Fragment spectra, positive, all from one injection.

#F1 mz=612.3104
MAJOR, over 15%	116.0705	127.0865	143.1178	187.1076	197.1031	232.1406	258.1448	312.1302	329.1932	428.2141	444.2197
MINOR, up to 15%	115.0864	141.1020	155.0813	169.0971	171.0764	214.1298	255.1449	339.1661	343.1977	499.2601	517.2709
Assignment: By mass alone: 171.0764 C7H11N2O3+, 169.0971 C8H13N2O2+, 155.0813 C7H11N2O2+, 143.1178 C7H15N2O+, 141.1020 C7H13N2O+, 127.0865 C6H11N2O+, 116.0705 C5H10NO2+, 115.0864 C5H11N2O+. tR 1.8 min.

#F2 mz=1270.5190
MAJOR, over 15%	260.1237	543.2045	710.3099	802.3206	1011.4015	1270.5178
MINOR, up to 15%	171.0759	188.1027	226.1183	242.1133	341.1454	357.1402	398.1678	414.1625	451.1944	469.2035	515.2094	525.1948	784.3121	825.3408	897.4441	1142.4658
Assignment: By mass alone: 171.0759 C7H11N2O3+. tR 1.8 min.

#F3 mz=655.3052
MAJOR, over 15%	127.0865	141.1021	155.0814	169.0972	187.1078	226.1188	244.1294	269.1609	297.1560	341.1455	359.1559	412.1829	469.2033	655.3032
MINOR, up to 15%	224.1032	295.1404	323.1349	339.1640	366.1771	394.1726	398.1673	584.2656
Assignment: By mass alone: 169.0972 C8H13N2O2+, 155.0814 C7H11N2O2+, 141.1021 C7H13N2O+, 127.0865 C6H11N2O+. Candidate ion formulas, none certain: C26H47N4O15+ (97% of fragment height). tR 1.8 min.

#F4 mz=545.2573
MAJOR, over 15%	86.0601 [C4H8NO+]	143.0816 [C6H11N2O2+]	171.0766 [C7H11N2O3+]	242.1139 [C10H16N3O4+]	359.1926
MINOR, up to 15%	72.0808 [C4H10N+]	86.0964 [C5H12N+]	118.0862 [C5H12NO2+]	143.1179 [C7H15N2O+]	187.0716 [C7H11N2O4+]	189.0869 [C7H13N2O4+]	189.1236 [C8H17N2O3+]	191.0664 [C6H11N2O5+]	199.1442 [C10H19N2O2+]	203.1029 [C8H15N2O4+]	214.1190 [C9H16N3O3+]	260.1245 [C10H18N3O5+]	318.1300 [C12H20N3O7+]	357.1404 [C14H21N4O7+]	428.1778 [C17H26N5O8+]	432.1729 [C16H26N5O9+]	545.2584 [C22H37N6O10+ (precursor)]
Assignment: Tentative composition C22H37N6O10+. This ion alone may not settle the call. tR 1.8 min.

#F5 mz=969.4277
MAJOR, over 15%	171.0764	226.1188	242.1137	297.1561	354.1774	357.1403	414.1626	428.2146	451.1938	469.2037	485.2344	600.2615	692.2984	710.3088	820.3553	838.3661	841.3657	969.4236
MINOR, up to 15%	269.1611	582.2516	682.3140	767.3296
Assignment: By mass alone: 171.0764 C7H11N2O3+. tR 1.9 min.

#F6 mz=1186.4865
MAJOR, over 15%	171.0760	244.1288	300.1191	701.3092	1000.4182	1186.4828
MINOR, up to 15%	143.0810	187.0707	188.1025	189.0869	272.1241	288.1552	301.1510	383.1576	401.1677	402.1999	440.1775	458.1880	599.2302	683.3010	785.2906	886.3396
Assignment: By mass alone: 171.0760 C7H11N2O3+, 143.0810 C6H11N2O2+. tR 1.9 min.

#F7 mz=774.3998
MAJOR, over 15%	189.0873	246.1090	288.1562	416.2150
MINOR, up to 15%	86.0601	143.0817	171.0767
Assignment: By mass alone: 171.0767 C7H11N2O3+, 86.0601 C4H8NO+. tR 1.9 min.

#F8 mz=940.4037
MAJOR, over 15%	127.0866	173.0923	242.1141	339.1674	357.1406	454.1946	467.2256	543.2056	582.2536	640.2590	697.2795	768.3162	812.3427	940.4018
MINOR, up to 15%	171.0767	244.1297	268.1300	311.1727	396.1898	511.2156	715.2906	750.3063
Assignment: By mass alone: 173.0923 C7H13N2O3+, 171.0767 C7H11N2O3+, 127.0866 C6H11N2O+. tR 1.9 min.

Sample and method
Organism or sample type: Burkholderia
Mass spectrometer: Orbitrap ID-X
Preparation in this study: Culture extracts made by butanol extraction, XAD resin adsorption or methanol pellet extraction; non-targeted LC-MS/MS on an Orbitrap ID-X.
Sample: medium: 2S4G; extract: methanol pellet extraction; method: Orbitrap ID-X LC-MS/MS
Study: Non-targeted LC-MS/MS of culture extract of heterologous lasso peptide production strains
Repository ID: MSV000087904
